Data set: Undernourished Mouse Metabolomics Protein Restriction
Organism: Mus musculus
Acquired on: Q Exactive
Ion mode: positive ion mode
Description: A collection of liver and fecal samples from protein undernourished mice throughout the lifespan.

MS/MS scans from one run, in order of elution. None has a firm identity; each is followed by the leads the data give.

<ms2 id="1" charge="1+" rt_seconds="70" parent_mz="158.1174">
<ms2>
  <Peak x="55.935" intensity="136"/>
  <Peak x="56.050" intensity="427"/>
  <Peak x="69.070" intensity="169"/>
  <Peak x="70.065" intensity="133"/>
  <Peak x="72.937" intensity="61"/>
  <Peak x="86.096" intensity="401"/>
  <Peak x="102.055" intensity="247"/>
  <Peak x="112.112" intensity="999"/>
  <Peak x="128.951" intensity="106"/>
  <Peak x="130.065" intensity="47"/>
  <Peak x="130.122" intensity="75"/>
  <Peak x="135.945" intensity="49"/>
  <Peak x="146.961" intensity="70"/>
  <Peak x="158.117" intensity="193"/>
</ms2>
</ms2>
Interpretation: C8H16NO2+; most likely C8H15NO2 as [M+H]+. No structure assigned. (p = 0.86).
Peaks:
56.050 C3H6N+
69.070 C5H9+
70.065 C4H8N+
86.096 C5H12N+
102.055 C4H8NO2+
112.112 C7H14N+
130.122 C7H16NO+
158.117 C8H16NO2+ (precursor)

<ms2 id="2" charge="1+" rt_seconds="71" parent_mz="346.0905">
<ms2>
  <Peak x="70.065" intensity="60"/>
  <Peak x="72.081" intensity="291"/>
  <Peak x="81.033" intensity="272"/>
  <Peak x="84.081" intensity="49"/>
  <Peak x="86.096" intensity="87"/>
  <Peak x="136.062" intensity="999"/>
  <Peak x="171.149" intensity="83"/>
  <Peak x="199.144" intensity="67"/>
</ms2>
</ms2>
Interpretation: Tentatively COP(=O)(O)OCC1OC(n2cnc3c(N)ncnc32)CC1O or a related isomer (C11H16N5O6P, [M+H]+). Class: Purine nucleotides. (p = 0.51).
Peaks:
70.065 C4H8N+
72.081 C4H10N+
81.033 C5H5O+
84.081 C5H10N+
86.096 C5H12N+
136.062 C5H6N5+
Chance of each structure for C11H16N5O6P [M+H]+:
COP(=O)(O)OCC1OC(n2cnc3c(N)ncnc32)CC1O, p=14%
COC1CC(n2cnc3c(N)ncnc32)OC1COP(=O)(O)O, p=13%
other, p=73%

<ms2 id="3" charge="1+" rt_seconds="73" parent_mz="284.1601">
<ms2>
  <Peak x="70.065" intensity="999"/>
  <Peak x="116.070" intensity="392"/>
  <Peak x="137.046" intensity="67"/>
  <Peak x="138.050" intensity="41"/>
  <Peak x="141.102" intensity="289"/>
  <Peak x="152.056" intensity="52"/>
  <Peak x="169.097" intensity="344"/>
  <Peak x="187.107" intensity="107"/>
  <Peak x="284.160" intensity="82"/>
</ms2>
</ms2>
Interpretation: [M+H]+ of C13H21N3O4; probably Pro-Ala-Pro, CC(NC(=O)C1CCCN1)C(=O)N1CCCC1C(=O)O or a near isomer. (p = 0.73).
Peaks:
70.065 C4H8N+
116.070 C5H10NO2+
141.102 C7H13N2O+
169.097 C8H13N2O2+
187.107 C8H15N2O3+
284.160 C13H22N3O4+ (precursor)
Chance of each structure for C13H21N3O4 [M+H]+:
Pro-Ala-Pro, CC(NC(=O)C1CCCN1)C(=O)N1CCCC1C(=O)O, p=73%
Ala-Pro-Pro, CC(N)C(=O)N1CCCC1C(=O)N1CCCC1C(=O)O, p=4%
other, p=23%

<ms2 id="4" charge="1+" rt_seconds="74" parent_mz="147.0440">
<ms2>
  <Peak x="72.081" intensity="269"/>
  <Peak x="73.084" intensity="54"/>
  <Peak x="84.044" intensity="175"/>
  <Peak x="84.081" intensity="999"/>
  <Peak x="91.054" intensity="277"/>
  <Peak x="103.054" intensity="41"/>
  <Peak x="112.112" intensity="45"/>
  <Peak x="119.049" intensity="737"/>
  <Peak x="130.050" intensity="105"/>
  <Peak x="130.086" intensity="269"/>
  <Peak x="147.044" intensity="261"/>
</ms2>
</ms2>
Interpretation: Precursor loses CO to 119.049. Fragments with one fitting formula: 91.054 C7H7+, 84.081 C5H10N+, 84.044 C4H6NO+, 72.081 C4H10N+. Possible markers: 91.054 (benzyl or tropylium), 84.081 (lysine or pipecolate immonium), 84.044 (glutamate or glutamine fragment).

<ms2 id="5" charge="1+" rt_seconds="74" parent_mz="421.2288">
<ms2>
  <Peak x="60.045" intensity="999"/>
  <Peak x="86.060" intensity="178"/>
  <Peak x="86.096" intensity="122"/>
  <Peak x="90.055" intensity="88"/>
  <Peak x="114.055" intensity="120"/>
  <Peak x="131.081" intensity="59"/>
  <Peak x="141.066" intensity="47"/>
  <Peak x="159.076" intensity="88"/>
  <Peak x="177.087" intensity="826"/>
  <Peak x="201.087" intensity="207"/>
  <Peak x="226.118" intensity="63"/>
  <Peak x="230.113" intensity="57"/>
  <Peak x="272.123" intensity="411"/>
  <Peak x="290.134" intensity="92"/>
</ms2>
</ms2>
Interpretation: Fragments with one fitting formula: 159.076 C6H11N2O3+, 131.081 C5H11N2O2+, 114.055 C5H8NO2+, 90.055 C3H8NO2+, 86.096 C5H12N+, 86.060 C4H8NO+, 60.045 C2H6NO+. Tentative formulas, best first: C17H33N4O8+ (score 0.42, explains 97%).

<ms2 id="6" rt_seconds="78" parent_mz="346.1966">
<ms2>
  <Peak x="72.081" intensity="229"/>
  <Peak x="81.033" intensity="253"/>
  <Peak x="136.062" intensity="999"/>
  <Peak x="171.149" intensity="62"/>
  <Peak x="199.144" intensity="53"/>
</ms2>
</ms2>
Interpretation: Best ion formula, uncertain: C15H28N3O6+. A better scan would help confirm this.

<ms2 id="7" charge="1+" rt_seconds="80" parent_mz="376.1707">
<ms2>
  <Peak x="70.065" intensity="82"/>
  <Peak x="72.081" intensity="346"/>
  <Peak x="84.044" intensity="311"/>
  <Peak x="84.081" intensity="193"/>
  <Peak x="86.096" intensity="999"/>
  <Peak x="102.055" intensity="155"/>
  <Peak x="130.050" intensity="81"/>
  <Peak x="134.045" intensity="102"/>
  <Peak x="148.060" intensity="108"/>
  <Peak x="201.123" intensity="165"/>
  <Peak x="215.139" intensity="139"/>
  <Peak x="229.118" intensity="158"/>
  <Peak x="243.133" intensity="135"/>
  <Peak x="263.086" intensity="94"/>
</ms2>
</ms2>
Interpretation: Tentatively Ile-Glu-Asp, CCC(C)C(N)C(=O)NC(CCC(=O)O)C(=O)NC(CC(=O)O)C(=O)O or a related isomer (C15H25N3O8, [M+H]+). Class: Polypeptides. (p = 0.52).
Peaks:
70.065 C4H8N+
72.081 C4H10N+
84.044 C4H6NO+
84.081 C5H10N+
86.096 C5H12N+
102.055 C4H8NO2+
130.050 C5H8NO3+
134.045 C4H8NO4+
148.060 C5H10NO4+
201.123 C9H17N2O3+
215.139 C10H19N2O3+
229.118 C10H17N2O4+
243.133 C11H19N2O4+
263.086 C9H15N2O7+
Chance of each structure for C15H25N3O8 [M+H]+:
Ile-Glu-Asp, CCC(C)C(N)C(=O)NC(CCC(=O)O)C(=O)NC(CC(=O)O)C(=O)O, p=33%
Leu-Glu-Asp, CC(C)CC(N)C(=O)NC(CCC(=O)O)C(=O)NC(CC(=O)O)C(=O)O, p=5%
other, p=62%

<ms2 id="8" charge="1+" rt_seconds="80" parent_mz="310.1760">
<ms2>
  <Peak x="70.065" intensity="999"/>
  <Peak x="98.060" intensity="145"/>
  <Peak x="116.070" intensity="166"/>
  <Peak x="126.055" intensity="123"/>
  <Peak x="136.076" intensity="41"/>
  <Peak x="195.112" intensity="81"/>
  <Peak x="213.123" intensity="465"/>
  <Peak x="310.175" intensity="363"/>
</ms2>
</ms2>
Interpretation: [M+H]+ of C15H23N3O4; probably Pro-Pro-Pro, O=C(O)C1CCCN1C(=O)C1CCCN1C(=O)C1CCCN1 or a near isomer. Class: Polypeptides. (p = 0.79).
Peaks:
70.065 C4H8N+
98.060 C5H8NO+
116.070 C5H10NO2+
126.055 C6H8NO2+
136.076 C8H10NO+
195.112 C10H15N2O2+
213.123 C10H17N2O3+
310.175 C15H24N3O4+ (precursor)
Chance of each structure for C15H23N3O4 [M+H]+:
Pro-Pro-Pro, O=C(O)C1CCCN1C(=O)C1CCCN1C(=O)C1CCCN1, p=79%
other, p=21%
